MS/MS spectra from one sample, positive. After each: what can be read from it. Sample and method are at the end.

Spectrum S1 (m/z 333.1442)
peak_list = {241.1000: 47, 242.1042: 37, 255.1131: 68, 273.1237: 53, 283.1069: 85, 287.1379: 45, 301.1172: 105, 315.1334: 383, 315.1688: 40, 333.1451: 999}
Likely formula C17H20N2O5 ([M+H]+, ion C17H21N2O5+). RT 164 s.

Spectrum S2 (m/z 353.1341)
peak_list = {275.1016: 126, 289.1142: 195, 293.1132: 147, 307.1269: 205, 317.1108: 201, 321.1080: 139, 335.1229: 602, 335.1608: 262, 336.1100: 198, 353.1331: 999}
Precursor loses NH3 to 336.1100, CH4O to 321.1080, C2H4O2 to 293.1132. No confident formula. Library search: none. RT 167 s.

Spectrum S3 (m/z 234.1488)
peak_list = {146.0966: (12, "C10H12N+ (C4H8O2 lost)"), 174.0910: (17, "C11H12NO+ (C3H8O lost)"), 174.1275: (21, "C12H16N+ (C2H4O2 lost)"), 188.1066: (15, "C12H14NO+ (C2H6O lost)"), 188.1431: (10, "C13H18N+ (CH2O2 lost)"), 199.0965: 12, 202.1235: (19, "C13H16NO+ (CH4O lost)"), 216.1011: 27, 216.1372: 12, 234.1487: (999, "C14H20NO2+ precursor")}
The ion is C14H20NO2+. RT 188 s.

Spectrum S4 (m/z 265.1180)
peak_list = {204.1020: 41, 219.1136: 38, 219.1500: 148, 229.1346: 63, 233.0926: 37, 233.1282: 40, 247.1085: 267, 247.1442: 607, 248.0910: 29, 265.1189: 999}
The ion is C13H17N2O4+. RT 191 s.

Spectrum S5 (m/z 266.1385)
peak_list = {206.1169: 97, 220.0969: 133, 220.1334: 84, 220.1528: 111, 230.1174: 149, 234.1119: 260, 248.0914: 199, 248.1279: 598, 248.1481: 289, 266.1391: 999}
Probably not a sample metabolite as such: calcium adduct ion, CaC11H25NO2Na+. RT 190 s.

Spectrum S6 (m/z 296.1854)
peak_list = {105.0702: (180, "C8H9+ (C8H17NO4 lost)"), 132.0807: (203, "C9H10N+ (C7H16O4 lost)"), 149.0960: (642, "C10H13O+ (C6H13NO3 lost)"), 165.0909: (663, "C10H13O2+ (C6H13NO2 lost)"), 191.1064: (368, "C12H15O2+ (C4H11NO2 lost)"), 192.1017: (379, "C11H14NO2+ (C5H12O2 lost)"), 208.1330: (430, "C12H18NO2+ (C4H8O2 lost)"), 238.1071: (374, "C12H16NO4+ (C4H10 lost)"), 250.1434: 999, 296.1838: (800, "C16H26NO4+ precursor")}
The ion is C16H26NO4+. RT 191 s.

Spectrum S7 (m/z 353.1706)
peak_list = {127.0392: (93, "C6H7O3+"), 145.0497: (34, "C6H9O4+"), 219.1133: (198, "C12H15N2O2+ (C5H10O4 lost)"), 289.1110: 26, 307.1247: 32, 321.1090: 34, 335.1218: 80, 335.1600: 69, 336.1087: 27, 353.1713: (999, "C17H25N2O6+ precursor")}
Tentative composition C17H25N2O6+. This scan alone may not settle the call. RT 190 s.

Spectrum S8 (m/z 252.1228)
peak_list = {141.0545: (191, "C7H9O3+ (C6H9NO lost)"), 188.1069: (94, "C12H14NO+ (CH2O2 + H2O lost)"), 192.1015: (68, "C11H14NO2+ (C2H4O2 lost)"), 206.1175: (87, "C12H16NO2+ (CH2O2 lost)"), 216.1020: (765, "C13H14NO2+ (2 H2O lost)"), 220.0964: 153, 234.0784: 80, 234.1124: (999, "C13H16NO3+ (H2O lost)"), 234.1473: 106, 252.1230: (494, "C13H18NO4+ precursor")}
Likely formula C13H17NO4 ([M+H]+, ion C13H18NO4+). RT 174 s.

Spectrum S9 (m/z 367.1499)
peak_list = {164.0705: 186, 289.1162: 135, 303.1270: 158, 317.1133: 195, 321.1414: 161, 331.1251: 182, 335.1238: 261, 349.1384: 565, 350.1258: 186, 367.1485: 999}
Precursor loses NH3 to 350.1258, CH4O to 335.1238, C8H13NO5 to 164.0705. No confident formula. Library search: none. RT 193 s.

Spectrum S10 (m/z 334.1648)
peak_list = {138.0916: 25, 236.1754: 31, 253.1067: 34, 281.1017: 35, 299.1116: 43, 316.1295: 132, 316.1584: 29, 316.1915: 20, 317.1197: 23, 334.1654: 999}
By mass alone: 138.0916 C8H12NO+. No confident formula. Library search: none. RT 180 s.

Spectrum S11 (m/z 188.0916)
peak_list = {82.0293: (57, "C4H4NO+ (C4H10O3 lost)"), 86.0605: (200, "C4H8NO+ (C4H6O3 lost)"), 96.0448: (145, "C5H6NO+ (C3H8O3 lost)"), 114.0552: (451, "C5H8NO2+ (C3H6O2 lost)"), 128.0707: (999, "C6H10NO2+ (C2H4O2 lost)"), 129.0911: (43, "C7H13O2+ (CHNO2 lost)"), 142.0862: (77, "C7H12NO2+ (CH2O2 lost)"), 146.0811: (780, "C6H12NO3+ (C2H2O lost)"), 156.0653: (346, "C7H10NO3+ (CH4O lost)"), 188.0913: (76, "C8H14NO4+ precursor")}
Likely formula C8H13NO4 ([M+H]+, ion C8H14NO4+). RT 165 s.
Possible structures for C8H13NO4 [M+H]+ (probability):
- methyl (2S,4R)-1-acetyl-4-hydroxypyrrolidine-2-carboxylate, COC(=O)C1CC(O)CN1C(C)=O 0.09
- methyl (Z)-2-acetamido-4-methoxybut-2-enoate, COCC=C(NC(C)=O)C(=O)OC 0.06
- not listed 0.85

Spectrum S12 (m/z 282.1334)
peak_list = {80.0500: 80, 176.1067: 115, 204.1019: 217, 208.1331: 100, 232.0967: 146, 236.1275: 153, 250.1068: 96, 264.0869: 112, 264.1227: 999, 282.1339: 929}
Likely formula C14H19NO5 ([M+H]+, ion C14H20NO5+). RT 184 s.

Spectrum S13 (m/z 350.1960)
peak_list = {124.1122: (23, "C8H14N+"), 149.0598: (26, "C9H9O2+"), 166.1226: (28, "C10H16NO+ (C9H12O4 lost)"), 269.1012: 17, 304.1157: 16, 332.1188: 32, 332.1530: 21, 332.1875: (113, "C19H26NO4+ (H2O lost)"), 333.1455: 23, 350.1964: (999, "C19H28NO5+ precursor")}
Tentative composition C19H28NO5+. RT 182 s.

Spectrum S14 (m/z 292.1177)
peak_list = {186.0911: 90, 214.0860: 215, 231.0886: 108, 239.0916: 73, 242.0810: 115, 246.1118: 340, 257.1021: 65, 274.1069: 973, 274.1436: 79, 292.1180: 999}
Likely formula C15H17NO5 ([M+H]+, ion C15H18NO5+). RT 189 s.

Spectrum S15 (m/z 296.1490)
peak_list = {105.0702: (67, "C8H9+ (C7H13NO5 lost)"), 149.0961: (197, "C10H13O+ (C5H9NO4 lost)"), 165.0909: (217, "C10H13O2+ (C5H9NO3 lost)"), 191.1064: (122, "C12H15O2+ (C3H7NO3 lost)"), 192.1017: (121, "C11H14NO2+ (C4H8O3 lost)"), 208.1330: (133, "C12H18NO2+ (C3H4O3 lost)"), 238.1071: (130, "C12H16NO4+ (C3H6O lost)"), 250.1434: 320, 278.1025: 67, 296.1491: (999, "C15H22NO5+ precursor")}
Likely formula C15H21NO5 ([M+H]+, ion C15H22NO5+). RT 183 s.

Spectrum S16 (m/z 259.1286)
peak_list = {81.0341: (73, "C5H5O+ (C6H14N2O4 lost)"), 88.0762: (271, "C4H10NO+ (C7H9NO4 lost)"), 99.0445: (108, "C5H7O2+ (C6H12N2O3 lost)"), 136.0393: (55, "C7H6NO2+ (C4H13NO3 lost)"), 140.0706: (64, "C7H10NO2+ (C4H9NO3 lost)"), 146.0812: (112, "C6H12NO3+ (C5H7NO2 lost)"), 160.0968: (54, "C7H14NO3+ (C4H5NO2 lost)"), 185.0922: (139, "C8H13N2O3+ (C3H6O2 lost)"), 186.0765: (54, "C8H12NO4+ (C3H7NO lost)"), 217.1182: (999, "C9H17N2O4+ (C2H2O lost)")}
Likely formula C11H18N2O5 ([M+H]+, ion C11H19N2O5+). RT 169 s.

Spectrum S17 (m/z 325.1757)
peak_list = {136.0757: (559, "C8H10NO+ (C8H15NO4 lost)"), 153.1022: (318, "C8H13N2O+ (C8H12O4 lost)"), 218.1175: (138, "C13H16NO2+ (C3H9NO3 lost)"), 262.1079: (153, "C14H16NO4+ (C2H9NO lost)"), 278.1385: (201, "C15H20NO4+ (CH5NO lost)"), 279.1338: (149, "C14H19N2O4+ (C2H6O lost)"), 307.1280: 386, 307.1665: (186, "C16H23N2O4+ (H2O lost)"), 308.1135: 153, 325.1781: (999, "C16H25N2O5+ precursor")}
Tentative composition C16H25N2O5+. RT 187 s.

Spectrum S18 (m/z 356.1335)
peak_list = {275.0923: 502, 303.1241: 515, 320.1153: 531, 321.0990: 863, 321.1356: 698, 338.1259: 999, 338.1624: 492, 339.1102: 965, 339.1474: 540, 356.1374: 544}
The ion is C16H22NO8+. This scan alone may not settle the call. RT 194 s.

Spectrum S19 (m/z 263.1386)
peak_list = {144.0807: (44, "C10H10N+ (C4H9NO3 lost)"), 158.0964: (92, "C11H12N+ (C3H7NO3 lost)"), 201.1030: (37, "C12H13N2O+ (C2H6O2 lost)"), 213.1022: (160, "C13H13N2O+ (CH6O2 lost)"), 216.1026: (83, "C13H14NO2+ (CH5NO lost)"), 231.1127: (162, "C13H15N2O2+ (CH4O lost)"), 245.0921: 91, 245.1288: (186, "C14H17N2O2+ (H2O lost)"), 246.1492: 42, 263.1399: (999, "C14H19N2O3+ precursor")}
Likely formula C14H18N2O3 ([M+H]+, ion C14H19N2O3+). RT 169 s.

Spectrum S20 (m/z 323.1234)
peak_list = {255.0761: 62, 261.1235: (46, "C14H17N2O3+ (CH2O3 lost)"), 263.1025: (35, "C13H15N2O4+ (C2H4O2 lost)"), 273.0869: (101, "C14H13N2O4+ (CH6O2 lost)"), 277.1185: (81, "C14H17N2O4+ (CH2O2 lost)"), 287.1025: (299, "C15H15N2O4+ (2 H2O lost)"), 291.0978: (173, "C14H15N2O5+ (CH4O lost)"), 305.1131: (336, "C15H17N2O5+ (H2O lost)"), 305.1497: 97, 323.1238: (999, "C15H19N2O6+ precursor")}
Likely formula C15H18N2O6 ([M+H]+, ion C15H19N2O6+). RT 162 s.

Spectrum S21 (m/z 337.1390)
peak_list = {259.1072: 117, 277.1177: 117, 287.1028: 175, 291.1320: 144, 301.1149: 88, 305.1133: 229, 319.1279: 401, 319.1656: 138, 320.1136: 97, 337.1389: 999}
The ion is C16H21N2O6+. RT 195 s.

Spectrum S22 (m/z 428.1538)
peak_list = {301.1079: (313, "C17H17O5+ (C2H9NO5 lost)"), 329.1028: (420, "C18H17O6+ (CH9NO4 lost)"), 347.1140: (664, "C18H19O7+ (CH7NO3 lost)"), 365.1255: 390, 375.1086: (598, "C19H19O8+ (2 H2O + NH3 lost)"), 375.1464: 325, 393.1155: 999, 393.1588: 310, 411.1264: 606, 428.1533: (393, "C19H26NO10+ precursor")}
Likely formula C19H22O10 ([M+NH4]+, ion C19H26NO10+). RT 188 s.

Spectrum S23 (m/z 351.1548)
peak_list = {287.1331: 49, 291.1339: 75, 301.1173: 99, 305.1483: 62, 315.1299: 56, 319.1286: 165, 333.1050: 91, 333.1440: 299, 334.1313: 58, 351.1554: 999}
Tentative composition C17H23N2O6+. RT 192 s.

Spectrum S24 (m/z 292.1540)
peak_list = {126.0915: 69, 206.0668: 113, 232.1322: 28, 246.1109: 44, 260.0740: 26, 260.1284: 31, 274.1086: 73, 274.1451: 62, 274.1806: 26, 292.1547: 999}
Likely formula C16H21NO4 ([M+H]+, ion C16H22NO4+). RT 198 s.

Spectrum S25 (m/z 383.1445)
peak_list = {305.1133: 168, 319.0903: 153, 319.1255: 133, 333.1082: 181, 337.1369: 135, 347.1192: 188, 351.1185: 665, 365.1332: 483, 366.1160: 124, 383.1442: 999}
Tentative composition C17H23N2O8+. The call may need more than this one scan. RT 169 s.

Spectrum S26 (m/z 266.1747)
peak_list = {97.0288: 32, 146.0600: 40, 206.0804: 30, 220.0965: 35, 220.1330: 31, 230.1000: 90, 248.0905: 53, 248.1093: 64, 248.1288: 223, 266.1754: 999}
Tentative composition C15H24NO3+. This scan alone may not settle the call. RT 165 s.

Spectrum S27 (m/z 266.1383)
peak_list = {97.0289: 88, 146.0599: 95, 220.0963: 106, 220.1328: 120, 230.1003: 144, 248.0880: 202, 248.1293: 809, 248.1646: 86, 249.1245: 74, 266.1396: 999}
Probably not a sample metabolite as such: calcium adduct ion, CaC11H25NO2Na+. RT 163 s.

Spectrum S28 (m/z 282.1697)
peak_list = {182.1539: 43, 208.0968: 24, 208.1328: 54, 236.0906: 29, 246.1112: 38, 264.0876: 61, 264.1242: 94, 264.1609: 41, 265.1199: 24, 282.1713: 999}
Likely formula C15H23NO4 ([M+H]+, ion C15H24NO4+). RT 164 s.

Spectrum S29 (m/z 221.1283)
peak_list = {175.1231: (103, "C11H15N2+ (CH2O2 lost)"), 188.0943: 51, 203.1178: (999, "C12H15N2O+ (H2O lost)"), 221.1284: (706, "C12H17N2O2+ precursor")}
Likely formula C12H16N2O2 ([M+H]+, ion C12H17N2O2+). RT 182 s.

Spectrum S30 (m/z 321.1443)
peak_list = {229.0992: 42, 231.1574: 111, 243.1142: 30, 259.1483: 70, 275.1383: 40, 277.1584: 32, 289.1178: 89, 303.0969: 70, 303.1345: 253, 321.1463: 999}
The ion is C16H21N2O5+. This ion alone may not settle the call. RT 163 s.

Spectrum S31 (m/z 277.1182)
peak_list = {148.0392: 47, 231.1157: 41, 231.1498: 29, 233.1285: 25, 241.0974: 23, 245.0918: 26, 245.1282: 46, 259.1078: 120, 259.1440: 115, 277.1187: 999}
The ion is C14H17N2O4+. RT 182 s.

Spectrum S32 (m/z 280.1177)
peak_list = {138.1277: 99, 188.0705: (151, "C11H10NO2+ (C3H8O3 lost)"), 196.1332: (99, "C11H18NO2+ (C3O3 lost)"), 202.0861: (142, "C12H12NO2+ (C2H6O3 lost)"), 220.0964: 91, 234.1119: 134, 248.0915: (684, "C13H14NO4+ (CH4O lost)"), 262.1061: 573, 262.1807: 112, 280.1185: (999, "C14H18NO5+ precursor")}
The ion is C14H18NO5+. This scan alone may not settle the call. RT 178 s.

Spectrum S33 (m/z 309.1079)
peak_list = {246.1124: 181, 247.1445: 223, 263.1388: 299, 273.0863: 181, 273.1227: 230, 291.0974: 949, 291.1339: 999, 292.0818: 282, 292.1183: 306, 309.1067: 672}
Tentative composition C14H17N2O6+. RT 178 s.

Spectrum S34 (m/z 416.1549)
peak_list = {97.0288: (374, "C5H5O2+"), 271.0967: (291, "C16H15O4+ (C2H11NO6 lost)"), 289.1074: (345, "C16H17O5+ (C2H9NO5 lost)"), 317.1018: 574, 335.1128: (732, "C17H19O7+ (CH7NO3 lost)"), 345.0968: 345, 353.1236: (504, "C17H21O8+ (CH5NO2 lost)"), 363.1072: 727, 381.1176: 999, 399.1280: 453}
Likely formula C18H22O10 ([M+NH4]+, ion C18H26NO10+). RT 177 s.

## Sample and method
Source given for the study: environmental samples
Acquired on: Q Exactive
Setting: coastal seawater pier
Dose: 0 ng
Time: 20 h
Treatment: xenobiotic mix spike
Storage ph: 2
Material: seawater extracted on PPL resin
Study: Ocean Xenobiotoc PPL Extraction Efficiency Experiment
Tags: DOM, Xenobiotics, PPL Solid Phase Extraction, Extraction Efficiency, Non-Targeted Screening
